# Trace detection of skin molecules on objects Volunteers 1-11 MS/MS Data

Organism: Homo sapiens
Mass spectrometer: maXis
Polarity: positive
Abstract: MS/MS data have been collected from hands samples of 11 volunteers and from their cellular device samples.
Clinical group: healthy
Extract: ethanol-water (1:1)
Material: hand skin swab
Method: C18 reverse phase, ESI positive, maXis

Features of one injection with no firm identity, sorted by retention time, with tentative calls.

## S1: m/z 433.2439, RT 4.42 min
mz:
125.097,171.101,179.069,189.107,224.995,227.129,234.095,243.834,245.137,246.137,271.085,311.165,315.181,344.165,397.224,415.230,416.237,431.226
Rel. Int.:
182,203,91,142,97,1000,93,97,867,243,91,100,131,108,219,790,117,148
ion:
C8H13O+,C9H15O3+,C10H11O3+,-,-,C12H19O4+,-,-,C12H21O5+,-,-,-,C16H27O6+,-,C21H33O7+ loss of 2 H2O,C21H35O8+ loss of H2O,-,-
-> Best ion formula, uncertain: C21H37O9+.

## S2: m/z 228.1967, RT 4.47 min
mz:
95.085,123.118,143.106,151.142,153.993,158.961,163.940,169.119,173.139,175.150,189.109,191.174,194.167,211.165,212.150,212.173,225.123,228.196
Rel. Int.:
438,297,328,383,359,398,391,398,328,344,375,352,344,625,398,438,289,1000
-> Best ion formula, uncertain: C13H26NO2+. Some main peaks are unassigned, so the spectrum may be mixed.

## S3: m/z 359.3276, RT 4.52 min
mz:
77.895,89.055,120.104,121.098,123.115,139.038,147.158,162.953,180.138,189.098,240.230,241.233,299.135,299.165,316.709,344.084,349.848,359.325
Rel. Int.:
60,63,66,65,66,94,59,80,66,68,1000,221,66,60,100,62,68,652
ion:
-,-,-,C4H13N2O2+,-,-,-,-,C11H18NO+,-,C15H30NO+,-,-,-,-,-,-,C20H43N2O3+ precursor
-> Best ion formula, uncertain: C20H43N2O3+. This scan alone may not settle the call.
Possible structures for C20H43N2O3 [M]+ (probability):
  CCCCCCCCCCCC(=O)NCCC[N+](C)(C)CC(O)CO (0.52)
  something else (0.48)

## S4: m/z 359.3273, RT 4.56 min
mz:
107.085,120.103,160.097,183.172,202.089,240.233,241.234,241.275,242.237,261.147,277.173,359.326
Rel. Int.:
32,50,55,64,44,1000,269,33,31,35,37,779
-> Ranked ion formulas (unconfirmed): C20H43N2O3+ (45% of fragment height). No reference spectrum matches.

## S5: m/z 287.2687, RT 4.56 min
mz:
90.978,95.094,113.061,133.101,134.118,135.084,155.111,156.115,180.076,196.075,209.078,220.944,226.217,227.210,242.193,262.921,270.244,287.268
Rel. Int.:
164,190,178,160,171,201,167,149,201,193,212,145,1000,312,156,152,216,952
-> By mass alone: 134.118 C6H16NO2+. No formula scored well. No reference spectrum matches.

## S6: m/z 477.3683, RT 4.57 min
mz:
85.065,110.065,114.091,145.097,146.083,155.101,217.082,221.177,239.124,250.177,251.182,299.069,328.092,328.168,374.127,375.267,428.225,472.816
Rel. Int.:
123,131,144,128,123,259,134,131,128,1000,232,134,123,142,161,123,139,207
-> By mass alone: 85.065 C5H9O+. No formula scored well. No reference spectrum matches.

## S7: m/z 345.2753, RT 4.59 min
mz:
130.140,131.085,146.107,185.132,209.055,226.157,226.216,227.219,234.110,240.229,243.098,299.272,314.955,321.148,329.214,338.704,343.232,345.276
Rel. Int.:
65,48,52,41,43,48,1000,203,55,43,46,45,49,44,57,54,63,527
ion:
-,C10H11+,-,C14H17+,-,-,C14H28NO+,-,-,-,-,-,-,-,-,-,-,C18H37N2O4+ precursor
-> Best ion formula, uncertain: C18H37N2O4+. This scan alone may not settle the call.
Possible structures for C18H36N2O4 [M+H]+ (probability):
  CCCCCCCCCCCC(=O)NCCN(CCO)CC(=O)O (0.32)
  something else (0.68)

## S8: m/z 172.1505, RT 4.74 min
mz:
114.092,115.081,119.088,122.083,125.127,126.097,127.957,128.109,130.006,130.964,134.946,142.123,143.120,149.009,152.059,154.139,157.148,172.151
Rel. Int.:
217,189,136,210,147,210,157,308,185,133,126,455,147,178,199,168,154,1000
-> Precursor loses H2O to 154.139. No formula scored well. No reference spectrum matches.

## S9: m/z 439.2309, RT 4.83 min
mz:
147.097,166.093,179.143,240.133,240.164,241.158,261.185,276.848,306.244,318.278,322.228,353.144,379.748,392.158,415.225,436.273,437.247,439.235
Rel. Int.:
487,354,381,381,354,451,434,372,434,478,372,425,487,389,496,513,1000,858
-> No formula scored well. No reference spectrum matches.

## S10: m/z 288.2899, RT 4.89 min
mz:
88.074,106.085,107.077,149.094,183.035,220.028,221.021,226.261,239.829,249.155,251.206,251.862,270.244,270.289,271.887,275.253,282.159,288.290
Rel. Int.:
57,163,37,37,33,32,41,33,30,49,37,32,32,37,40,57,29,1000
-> Best ion formula, uncertain: C17H38NO2+. This scan alone may not settle the call.

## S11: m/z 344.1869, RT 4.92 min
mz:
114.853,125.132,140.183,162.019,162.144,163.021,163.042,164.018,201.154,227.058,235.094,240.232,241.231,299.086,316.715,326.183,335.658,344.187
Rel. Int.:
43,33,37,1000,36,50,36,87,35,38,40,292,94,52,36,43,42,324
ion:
-,-,-,-,-,-,-,-,-,-,-,C15H30NO+,-,-,-,-,-,C15H31NNaO4S+ precursor
-> [M+Na]+ of C15H31NO4S; probably 2-[dodecanoyl(methyl)amino]ethanesulfonic acid, CCCCCCCCCCCC(=O)N(C)CCS(=O)(=O)O or a near isomer.
Possible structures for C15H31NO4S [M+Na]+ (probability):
  2-[dodecanoyl(methyl)amino]ethanesulfonic acid, CCCCCCCCCCCC(=O)N(C)CCS(=O)(=O)O (0.73)
  something else (0.27)

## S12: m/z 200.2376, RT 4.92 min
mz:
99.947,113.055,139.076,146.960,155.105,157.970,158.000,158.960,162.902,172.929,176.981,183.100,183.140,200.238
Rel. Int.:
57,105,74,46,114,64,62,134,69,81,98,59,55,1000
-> Best ion formula, uncertain: C13H30N+. This scan alone may not settle the call.

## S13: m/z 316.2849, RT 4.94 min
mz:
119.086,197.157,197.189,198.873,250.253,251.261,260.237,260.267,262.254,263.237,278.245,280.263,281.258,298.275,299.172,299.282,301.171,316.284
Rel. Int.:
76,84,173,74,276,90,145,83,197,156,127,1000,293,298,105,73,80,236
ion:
C9H11+,-,C13H25O+,-,C17H32N+ loss of CH6O3,-,-,-,C18H32N+ loss of 3 H2O,C18H31O+ loss of 2 H2O + NH3,-,C18H34NO+ loss of 2 H2O,-,C18H36NO2+ loss of H2O,-,-,-,C18H38NO3+ precursor
-> Best ion formula, uncertain: C18H38NO3+. This scan alone may not settle the call.
Possible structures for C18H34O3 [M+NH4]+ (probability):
  FA 18:1+1O, CCCCCCCCC1OC1CCCCCCCC(=O)O (0.10)
  something else (0.90)

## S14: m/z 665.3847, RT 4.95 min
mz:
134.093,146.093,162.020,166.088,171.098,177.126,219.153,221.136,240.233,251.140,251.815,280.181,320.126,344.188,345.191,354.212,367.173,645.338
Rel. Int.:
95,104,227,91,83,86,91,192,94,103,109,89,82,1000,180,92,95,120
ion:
C7H13NNa+,-,-,-,C7H16NaO3+,C10H18NaO+,C10H23N2OS+,-,C15H30NO+,-,-,-,-,-,-,-,C15H31N2O4S2+,-
-> Tentatively 2-[dodecanoyl(methyl)amino]ethanesulfonic acid, CCCCCCCCCCCC(=O)N(C)CCS(=O)(=O)O or a related isomer (C15H31NO4S, [2M+Na]+). This ion alone may not settle the call.

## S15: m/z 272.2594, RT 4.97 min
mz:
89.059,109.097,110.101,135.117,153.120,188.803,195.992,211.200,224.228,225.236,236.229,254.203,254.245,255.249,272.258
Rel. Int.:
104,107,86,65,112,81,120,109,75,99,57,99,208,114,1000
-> Composition C16H34NO2+; not identified further. This scan alone may not settle the call.

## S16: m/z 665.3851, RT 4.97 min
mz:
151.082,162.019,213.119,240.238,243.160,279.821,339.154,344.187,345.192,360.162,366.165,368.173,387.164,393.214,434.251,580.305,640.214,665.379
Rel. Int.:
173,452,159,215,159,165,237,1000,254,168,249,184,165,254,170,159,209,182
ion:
-,-,-,-,C13H23O4+,-,-,-,-,-,-,C15H30NO7S+,-,C19H37O4S2+,-,-,-,C30H62N2NaO8S2+ precursor
-> Tentatively 2-[dodecanoyl(methyl)amino]ethanesulfonic acid, CCCCCCCCCCCC(=O)N(C)CCS(=O)(=O)O or a related isomer (C15H31NO4S, [2M+Na]+). This ion alone may not settle the call.

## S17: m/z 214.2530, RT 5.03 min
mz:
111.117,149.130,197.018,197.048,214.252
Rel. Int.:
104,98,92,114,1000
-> Best ion formula, uncertain: C14H32N+. This scan alone may not settle the call.

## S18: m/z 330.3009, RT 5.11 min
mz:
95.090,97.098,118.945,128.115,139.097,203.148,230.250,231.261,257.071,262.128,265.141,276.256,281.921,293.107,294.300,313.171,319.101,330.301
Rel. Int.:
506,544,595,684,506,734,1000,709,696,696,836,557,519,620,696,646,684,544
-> Best ion formula, uncertain: C19H40NO3+. This scan alone may not settle the call. Some main peaks are unassigned, so the spectrum may be mixed.

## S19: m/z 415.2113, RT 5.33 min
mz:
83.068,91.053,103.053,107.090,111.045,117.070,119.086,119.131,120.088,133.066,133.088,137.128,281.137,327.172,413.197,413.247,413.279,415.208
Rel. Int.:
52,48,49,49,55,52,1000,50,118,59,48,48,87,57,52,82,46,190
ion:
-,C7H7+,-,-,C6H7O2+,C9H9+,C9H11+,-,-,-,-,-,-,-,-,-,-,C22H32NaO6+ precursor
-> Best ion formula, uncertain: C22H32NaO6+.

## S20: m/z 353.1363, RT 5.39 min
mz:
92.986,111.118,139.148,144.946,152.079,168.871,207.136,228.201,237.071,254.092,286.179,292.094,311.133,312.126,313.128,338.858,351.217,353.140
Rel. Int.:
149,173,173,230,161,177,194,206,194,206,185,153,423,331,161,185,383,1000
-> By mass alone: 139.148 C10H19+, 111.118 C8H15+. No formula scored well. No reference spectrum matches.

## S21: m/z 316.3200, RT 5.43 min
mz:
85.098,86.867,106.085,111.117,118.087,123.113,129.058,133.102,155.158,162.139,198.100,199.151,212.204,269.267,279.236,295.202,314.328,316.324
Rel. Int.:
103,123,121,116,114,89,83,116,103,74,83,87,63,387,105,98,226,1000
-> By mass alone: 111.117 C8H15+. No formula scored well. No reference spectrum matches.

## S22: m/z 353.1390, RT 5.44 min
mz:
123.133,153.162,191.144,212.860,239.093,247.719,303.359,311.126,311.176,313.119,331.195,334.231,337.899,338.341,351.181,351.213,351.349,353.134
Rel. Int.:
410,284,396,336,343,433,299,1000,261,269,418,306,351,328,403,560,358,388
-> Best ion formula, uncertain: C19H22NaO5+. Some main peaks are unassigned, so the spectrum may be mixed.

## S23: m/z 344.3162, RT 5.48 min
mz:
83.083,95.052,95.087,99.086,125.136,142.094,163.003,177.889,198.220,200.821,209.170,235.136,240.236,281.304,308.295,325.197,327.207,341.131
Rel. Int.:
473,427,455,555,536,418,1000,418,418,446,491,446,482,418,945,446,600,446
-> Best ion formula, uncertain: C20H42NO3+. This scan alone may not settle the call. Some main peaks are unassigned, so the spectrum may be mixed.

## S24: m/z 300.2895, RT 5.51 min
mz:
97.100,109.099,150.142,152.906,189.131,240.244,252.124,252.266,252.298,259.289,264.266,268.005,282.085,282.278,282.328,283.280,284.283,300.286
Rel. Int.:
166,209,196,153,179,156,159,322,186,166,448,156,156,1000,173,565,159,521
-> Precursor loses H2O to 282.278, 2 H2O to 264.266. By mass alone: 97.100 C7H13+. No formula scored well. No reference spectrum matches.

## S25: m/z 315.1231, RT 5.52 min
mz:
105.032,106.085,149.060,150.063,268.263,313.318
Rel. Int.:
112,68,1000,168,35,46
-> By mass alone: 106.085 C4H12NO2+. No formula scored well. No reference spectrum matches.
